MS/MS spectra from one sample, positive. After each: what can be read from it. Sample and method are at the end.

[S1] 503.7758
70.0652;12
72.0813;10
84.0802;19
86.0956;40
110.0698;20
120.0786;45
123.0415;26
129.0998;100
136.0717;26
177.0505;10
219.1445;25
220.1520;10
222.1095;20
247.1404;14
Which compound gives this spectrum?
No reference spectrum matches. No formula scored well. Fragments with one fitting formula: 86.0956 C5H12N+, 84.0802 C5H10N+, 72.0813 C4H10N+, 70.0652 C4H8N+. Commonly read as 86.0956 (leucine or isoleucine immonium), 84.0802 (lysine or pipecolate immonium), though other structures fit. It comes off at 3.1 min.

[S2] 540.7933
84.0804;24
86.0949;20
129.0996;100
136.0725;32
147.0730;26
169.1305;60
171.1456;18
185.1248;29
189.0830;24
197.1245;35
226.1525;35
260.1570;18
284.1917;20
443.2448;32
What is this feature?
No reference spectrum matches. No formula scored well. Fragments with one fitting formula: 86.0949 C5H12N+, 84.0804 C5H10N+. Commonly read as 86.0949 (leucine or isoleucine immonium), 84.0804 (lysine or pipecolate immonium), though other structures fit. It comes off at 3.1 min.

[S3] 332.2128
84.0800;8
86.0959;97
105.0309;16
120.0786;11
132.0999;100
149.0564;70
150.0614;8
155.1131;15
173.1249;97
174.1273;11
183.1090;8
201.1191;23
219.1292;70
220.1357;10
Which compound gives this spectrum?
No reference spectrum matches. No formula scored well. Fragments with one fitting formula: 86.0959 C5H12N+, 84.0800 C5H10N+. Commonly read as 86.0959 (leucine or isoleucine immonium), though other structures fit. It comes off at 3.1 min.

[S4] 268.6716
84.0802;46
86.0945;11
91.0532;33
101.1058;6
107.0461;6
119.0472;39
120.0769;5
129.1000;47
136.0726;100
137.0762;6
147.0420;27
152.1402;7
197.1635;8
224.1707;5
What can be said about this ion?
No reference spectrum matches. No formula scored well. It comes off at 3.1 min.

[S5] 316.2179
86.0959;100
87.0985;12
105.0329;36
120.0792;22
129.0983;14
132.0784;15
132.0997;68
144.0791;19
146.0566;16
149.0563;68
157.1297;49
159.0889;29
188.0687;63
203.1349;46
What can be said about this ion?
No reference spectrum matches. No formula scored well. Fragments with one fitting formula: 86.0959 C5H12N+. Commonly read as 86.0959 (leucine or isoleucine immonium), though other structures fit. It comes off at 3.1 min.

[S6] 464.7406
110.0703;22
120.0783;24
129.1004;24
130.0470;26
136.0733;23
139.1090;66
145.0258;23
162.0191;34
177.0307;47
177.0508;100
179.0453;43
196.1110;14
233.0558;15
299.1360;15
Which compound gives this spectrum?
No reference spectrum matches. No formula scored well. It comes off at 3.1 min.

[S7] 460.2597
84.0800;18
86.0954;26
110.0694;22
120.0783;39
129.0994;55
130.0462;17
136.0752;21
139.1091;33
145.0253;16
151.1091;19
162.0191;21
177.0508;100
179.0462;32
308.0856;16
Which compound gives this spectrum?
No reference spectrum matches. No formula scored well. Fragments with one fitting formula: 86.0954 C5H12N+, 84.0800 C5H10N+. Commonly read as 86.0954 (leucine or isoleucine immonium), 84.0800 (lysine or pipecolate immonium), though other structures fit. It comes off at 3.1 min.

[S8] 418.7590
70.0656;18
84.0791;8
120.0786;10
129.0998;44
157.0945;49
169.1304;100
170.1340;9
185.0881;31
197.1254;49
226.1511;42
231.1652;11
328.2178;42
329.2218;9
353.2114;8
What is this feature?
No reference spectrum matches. No formula scored well. Fragments with one fitting formula: 84.0791 C5H10N+, 70.0656 C4H8N+. Commonly read as 70.0656 (proline immonium), though other structures fit. It comes off at 3.1 min.

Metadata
Organism or sample type: Solanum tuberosum
Mass spectrometer: maXis
Preparation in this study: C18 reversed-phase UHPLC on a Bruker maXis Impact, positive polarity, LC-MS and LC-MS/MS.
This injection: method: C18 RP-UHPLC, positive mode, maXis Impact
Dataset: Food potato 2018
